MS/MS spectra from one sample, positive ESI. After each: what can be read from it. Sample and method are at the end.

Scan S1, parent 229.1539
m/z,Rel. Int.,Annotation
96.082,5.2,C6H10N+ (C5H11NO3 lost)
114.052,8.1,
116.066,4.2,
142.084,100.0,C7H12NO2+ (C4H9NO lost)
143.089,11.1,
229.154,81.4,C11H21N2O3+ precursor
-> [M]+ of C11H21N2O3; best candidate, uncertain: Tmap, CC(C(=O)N1CCCC1C(=O)[O-])[N+](C)(C)C. Confidence 0.69. Observed at 22 s.
Candidates, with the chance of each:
Tmap, CC(C(=O)N1CCCC1C(=O)[O-])[N+](C)(C)C as [M]+ 0.69
C[N+](C)(C)CCC(=O)N1CCCC1C(=O)O as [M]+ (in silico) 0.03
not listed 0.28

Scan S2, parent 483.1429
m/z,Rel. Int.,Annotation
169.046,22.8,
220.067,95.9,
221.070,12.2,
238.078,100.0,
239.081,14.8,
289.099,7.0,
307.110,60.2,C13H13F2N6O+ (C6H8O6 lost)
308.112,11.3,
-> [M+H]+ of C19H20F2N6O7; a weak lead is O=C(O)C1OC(OC(Cn2cncn2)(Cn2cncn2)c2ccc(F)cc2F)C(O)C(O)C1O or something close to it. Class: Organooxygen compounds. Confidence 0.70. Observed at 71 s.
Candidates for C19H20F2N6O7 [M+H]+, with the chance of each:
O=C(O)C1OC(OC(Cn2cncn2)(Cn2cncn2)c2ccc(F)cc2F)C(O)C(O)C1O 0.70
not listed 0.30

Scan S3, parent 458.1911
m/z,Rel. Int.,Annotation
211.086,34.4,C13H11N2O+
212.087,7.1,
225.102,7.7,C14H13N2O+
251.116,4.1,C16H15N2O+
282.159,100.0,C17H20N3O+ (C6H8O6 lost)
283.161,18.6,
458.194,13.5,C23H28N3O7+ precursor
-> C23H28N3O7+; most likely C23H27N3O7 as [M+H]+. No structure assigned. Confidence 0.73. Observed at 82 s.
Candidates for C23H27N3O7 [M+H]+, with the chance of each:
CN1CCN2c3ncc(OC4OC(C(=O)O)C(O)C(O)C4O)cc3Cc3ccccc3C2C1 0.46
not listed 0.54

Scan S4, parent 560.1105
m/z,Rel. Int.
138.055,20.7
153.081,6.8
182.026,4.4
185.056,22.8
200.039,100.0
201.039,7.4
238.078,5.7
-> C22H24F2N3O10S+; most likely C22H23F2N3O10S as [M+H]+. No structure assigned. This scan alone may not settle the call. Confidence 0.70. Observed at 189 s.
Candidates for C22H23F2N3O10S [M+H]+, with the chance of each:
COc1ccnc(CS(=O)c2nc3ccc(OC(F)F)cc3n2C2OC(C(=O)O)C(O)C(O)C2O)c1OC (in silico) 0.11
not listed 0.89

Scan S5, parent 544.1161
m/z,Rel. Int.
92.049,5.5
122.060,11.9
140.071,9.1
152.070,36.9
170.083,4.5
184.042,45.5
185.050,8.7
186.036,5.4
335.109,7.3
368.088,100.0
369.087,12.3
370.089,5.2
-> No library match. Formula candidates: C17H27N3O15P+, score 0.10. Observed at 194 s.

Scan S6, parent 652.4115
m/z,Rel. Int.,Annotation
87.044,6.6,C4H7O2+
89.059,20.7,C4H9O2+
131.069,4.8,C6H11O3+
133.085,100.0,C6H13O3+
134.089,6.7,
175.096,8.4,C8H15O4+
177.110,45.6,C8H17O4+
221.136,15.1,C10H21O5+
265.164,5.2,C12H25O6+
635.387,14.9,C28H59O15+ (NH3 lost)
636.387,8.0,
-> [M+NH4]+ of C28H58O15, probably HO-PEG14-OH, OCCOCCOCCOCCOCCOCCOCCOCCOCCOCCOCCOCCOCCOCCO. Class: Organooxygen compounds. Confidence 0.85. Observed at 207 s.
Candidates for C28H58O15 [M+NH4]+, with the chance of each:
HO-PEG14-OH, OCCOCCOCCOCCOCCOCCOCCOCCOCCOCCOCCOCCOCCOCCO 0.85
not listed 0.15

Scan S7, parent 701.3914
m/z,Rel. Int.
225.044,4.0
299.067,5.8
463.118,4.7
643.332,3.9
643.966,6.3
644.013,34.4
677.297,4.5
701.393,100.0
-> Best ion formula, uncertain: C30H62NaO16+. Another ion of the same compound would help confirm this. Observed at 214 s.

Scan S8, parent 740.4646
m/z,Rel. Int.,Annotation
89.060,25.2,C4H9O2+
117.090,7.8,C6H13O2+
131.071,8.3,C6H11O3+
133.084,100.0,C6H13O3+
134.086,7.9,
175.097,9.0,C8H15O4+
177.111,50.1,C8H17O4+
178.116,11.1,
219.121,5.6,C10H19O5+
221.138,9.1,C10H21O5+
265.159,11.0,C19H21O+
723.437,16.4,C32H67O17+ (NH3 lost)
724.445,7.6,
740.474,16.1,
-> [M+NH4]+ of C32H66O17; best candidate, uncertain: HO-PEG16-OH, OCCOCCOCCOCCOCCOCCOCCOCCOCCOCCOCCOCCOCCOCCOCCOCCO. Class: Organooxygen compounds. Confidence 0.68. Observed at 216 s.
Candidates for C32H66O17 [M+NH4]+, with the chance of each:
HO-PEG16-OH, OCCOCCOCCOCCOCCOCCOCCOCCOCCOCCOCCOCCOCCOCCOCCOCCO 0.68
not listed 0.32

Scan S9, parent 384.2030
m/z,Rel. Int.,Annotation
133.085,33.3,
163.030,37.0,
181.038,32.4,
189.041,36.5,C11H6N2Na+ (C12H21NO lost)
205.031,30.3,
207.055,65.4,C13H7N2O+ (C10H20NNa lost)
233.068,55.1,
251.078,100.0,
277.095,71.6,
278.093,45.4,
321.118,31.1,
381.206,30.5,
382.198,40.8,
384.206,77.3,C23H27N3NaO+ precursor
-> Best ion formula, uncertain: C23H27N3NaO+. Another ion of the same compound would help confirm this. Confidence 0.68. Observed at 216 s.

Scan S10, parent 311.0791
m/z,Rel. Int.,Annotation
92.049,9.0,C6H6N+
108.043,39.1,C6H6NO+
141.053,5.3,
154.060,13.3,C6H8N3O2+ (C6H7NO2S lost)
155.067,5.9,
156.011,26.7,C6H6NO2S+ (C6H9N3O2 lost)
156.076,100.0,C6H10N3O2+ (C6H5NO2S lost)
157.079,6.7,
173.057,11.8,
218.021,6.9,
230.079,5.7,
245.101,12.2,C12H13N4O2+ (H2O2S lost)
311.079,9.1,C12H15N4O4S+ precursor
-> [M+H]+ of C12H14N4O4S, probably Sulfadimethoxine, COc1cc(NS(=O)(=O)c2ccc(N)cc2)nc(OC)n1. Class: Benzene and substituted derivatives. Confidence 0.79. Observed at 228 s.
Candidates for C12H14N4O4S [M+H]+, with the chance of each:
Sulfadimethoxine, COc1cc(NS(=O)(=O)c2ccc(N)cc2)nc(OC)n1 0.79
sulphamoprine, COc1cc(OC)nc(NS(=O)(=O)c2ccc(N)cc2)n1 0.09
Sulfadoxine, COc1ncnc(NS(=O)(=O)c2ccc(N)cc2)c1OC 0.05
not listed 0.07

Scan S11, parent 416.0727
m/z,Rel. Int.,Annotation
124.040,4.6,
125.043,4.1,
126.048,4.9,
135.053,4.2,C7H7N2O+
168.065,97.5,
169.068,10.0,
185.051,100.0,
186.054,14.7,
232.027,23.6,
320.080,5.4,
-> [M+H]+ of C16H15F2N3O6S; best candidate, uncertain: COc1cc[n+]([O-])c(CS(=O)(=O)c2nc3ccc(OC(F)F)cc3[nH]2)c1OC. Confidence 0.65. Observed at 241 s.
Candidates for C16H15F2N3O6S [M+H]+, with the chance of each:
COc1cc[n+]([O-])c(CS(=O)(=O)c2nc3ccc(OC(F)F)cc3[nH]2)c1OC 0.65
not listed 0.35

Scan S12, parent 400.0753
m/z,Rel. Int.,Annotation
92.049,42.2,
122.059,62.1,
138.054,98.0,
152.070,100.0,
168.065,97.0,
185.051,89.2,
198.059,18.8,
216.032,19.0,
274.077,20.4,
303.081,41.2,
304.089,35.3,
321.092,30.1,
336.114,73.9,C16H16F2N3O3+ (O2S lost)
400.077,43.1,C16H16F2N3O5S+ precursor
-> [M+H]+ of C16H15F2N3O5S, probably COc1ccnc(CS(=O)(=O)c2nc3ccc(OC(F)F)cc3[nH]2)c1OC. Class: Benzimidazoles. Confidence 0.80. Observed at 247 s.
Candidates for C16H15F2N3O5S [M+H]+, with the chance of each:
COc1ccnc(CS(=O)(=O)c2nc3ccc(OC(F)F)cc3[nH]2)c1OC 0.80
not listed 0.20

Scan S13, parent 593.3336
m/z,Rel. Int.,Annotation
343.166,50.1,
344.172,100.0,C22H22N3O+
345.176,23.9,
468.249,15.8,
469.257,13.0,C28H37O6+ (C5H8N4 lost)
470.263,5.0,
593.342,19.0,
-> C33H45N4O6+; most likely C33H44N4O6 as [M+H]+. No structure assigned. Class: Tetrapyrroles and derivatives. Confidence 0.74. Observed at 248 s.
Candidates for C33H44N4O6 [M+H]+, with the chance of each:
CCC1=C(C)C(Cc2[nH]c(C=C3N=C(CC4NC(=O)C(C)C4CC)C(C)=C3CCC(=O)O)c(CCC(=O)O)c2C)NC1=O (in silico) 0.16
not listed 0.84

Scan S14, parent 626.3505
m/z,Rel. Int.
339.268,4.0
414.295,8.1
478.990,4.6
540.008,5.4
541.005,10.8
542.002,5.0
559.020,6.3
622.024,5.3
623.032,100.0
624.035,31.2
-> Composition C32H52NO11+; not identified further. Some main peaks are unassigned, so the spectrum may be mixed. Observed at 263 s.

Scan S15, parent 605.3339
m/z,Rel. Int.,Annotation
180.102,49.8,C10H14NO2+
194.118,100.0,C11H16NO2+
270.110,14.5,
282.112,28.3,C17H16NO3+
285.123,37.4,
286.129,12.1,
299.141,27.3,
343.169,13.7,C24H23O2+
371.175,23.2,C24H23N2O2+
389.175,12.6,C25H25O4+
463.223,74.2,
464.224,25.0,
588.305,12.1,C34H42N3O6+ (NH3 lost)
605.333,34.4,C34H45N4O6+ precursor
-> C34H45N4O6+; most likely C34H44N4O6 as [M+H]+. No structure assigned. This scan alone may not settle the call. Confidence 0.71. Observed at 265 s.

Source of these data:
Source: Homo sapiens
Instrument: maXis
This injection: material: plasma
Dataset: S aureus infection biomarkers
Accession: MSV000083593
